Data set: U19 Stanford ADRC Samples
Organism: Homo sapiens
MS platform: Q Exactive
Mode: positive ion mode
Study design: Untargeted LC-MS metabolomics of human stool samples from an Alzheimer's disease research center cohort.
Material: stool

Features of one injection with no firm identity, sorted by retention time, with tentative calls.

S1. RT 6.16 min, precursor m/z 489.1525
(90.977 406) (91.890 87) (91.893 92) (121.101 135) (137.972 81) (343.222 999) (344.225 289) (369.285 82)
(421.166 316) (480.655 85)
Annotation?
Fragments with one fitting formula: 121.101 C9H13+.

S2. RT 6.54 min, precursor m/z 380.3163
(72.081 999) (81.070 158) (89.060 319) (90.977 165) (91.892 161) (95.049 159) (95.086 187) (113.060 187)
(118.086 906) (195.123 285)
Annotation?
Likely formula C23H41NO3 ([M+H]+, ion C23H42NO3+).
Peak assignments: m/z 118.086 C5H12NO2+; m/z 113.060 C6H9O2+; m/z 95.086 C7H11+; m/z 95.049 C6H7O+; m/z 81.070 C6H9+; m/z 72.081 C4H10N+

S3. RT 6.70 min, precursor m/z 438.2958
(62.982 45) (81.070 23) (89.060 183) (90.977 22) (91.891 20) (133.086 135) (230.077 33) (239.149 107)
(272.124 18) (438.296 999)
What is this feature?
Fragments with one fitting formula: 133.086 C6H13O3+, 89.060 C4H9O2+, 81.070 C6H9+. Commonly read as 133.086 (polyethylene glycol unit), 89.060 (polyethylene glycol unit), though other structures fit.

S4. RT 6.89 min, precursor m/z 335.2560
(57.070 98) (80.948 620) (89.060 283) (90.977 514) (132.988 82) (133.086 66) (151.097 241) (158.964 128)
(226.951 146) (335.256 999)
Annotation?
Composition C19H36NaO3+; not identified further. Another ion of the same compound would help confirm this. Some main peaks are unassigned, so the spectrum may be mixed.

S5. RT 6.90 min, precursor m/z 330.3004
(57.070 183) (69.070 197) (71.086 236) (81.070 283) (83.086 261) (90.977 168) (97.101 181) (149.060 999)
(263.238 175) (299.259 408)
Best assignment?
Likely formula C19H36O3 ([M+NH4]+, ion C19H40NO3+). Class: Fatty Acyls.
Peak assignments: m/z 299.259 C18H35O3+; m/z 263.238 C18H31O+; m/z 97.101 C7H13+; m/z 83.086 C6H11+; m/z 81.070 C6H9+; m/z 71.086 C5H11+; m/z 69.070 C5H9+; m/z 57.070 C4H9+

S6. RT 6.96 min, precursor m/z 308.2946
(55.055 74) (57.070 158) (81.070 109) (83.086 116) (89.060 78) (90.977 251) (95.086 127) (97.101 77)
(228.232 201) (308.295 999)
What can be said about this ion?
Tentative composition C20H38NO+.
Peak assignments: m/z 308.295 precursor; m/z 228.232 C14H30NO+; m/z 97.101 C7H13+; m/z 95.086 C7H11+; m/z 83.086 C6H11+; m/z 81.070 C6H9+; m/z 57.070 C4H9+; m/z 55.055 C4H7+

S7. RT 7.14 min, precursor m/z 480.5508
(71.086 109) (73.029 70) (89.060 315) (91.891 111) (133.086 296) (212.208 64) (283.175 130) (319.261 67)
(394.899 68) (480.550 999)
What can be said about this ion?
Fragments with one fitting formula: 133.086 C6H13O3+, 89.060 C4H9O2+, 73.029 C3H5O2+, 71.086 C5H11+. Commonly read as 133.086 (polyethylene glycol unit), 89.060 (polyethylene glycol unit), though other structures fit.

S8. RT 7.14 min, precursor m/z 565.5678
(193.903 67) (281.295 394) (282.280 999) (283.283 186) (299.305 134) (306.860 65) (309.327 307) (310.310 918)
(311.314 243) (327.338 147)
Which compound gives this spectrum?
Likely N-[2-(hexadecanoylamino)ethyl]octadecanamide, CCCCCCCCCCCCCCCCCC(=O)NCCNC(=O)CCCCCCCCCCCCCCC or a close isomer (C36H72N2O2, [M+H]+).
Candidates for C36H72N2O2 [M+H]+, with the chance of each: N-[2-(hexadecanoylamino)ethyl]octadecanamide, CCCCCCCCCCCCCCCCCC(=O)NCCNC(=O)CCCCCCCCCCCCCCC: 73%; not listed: 27%
Peak assignments: m/z 327.338 C20H43N2O+; m/z 310.310 C20H40NO+; m/z 309.327 C20H41N2+; m/z 299.305 C18H39N2O+; m/z 282.280 C18H36NO+; m/z 281.295 C18H37N2+

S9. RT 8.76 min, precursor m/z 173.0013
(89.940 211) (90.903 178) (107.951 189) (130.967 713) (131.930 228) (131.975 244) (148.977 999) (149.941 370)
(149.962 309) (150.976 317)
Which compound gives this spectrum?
Likely inorganic or metal-containing ion.
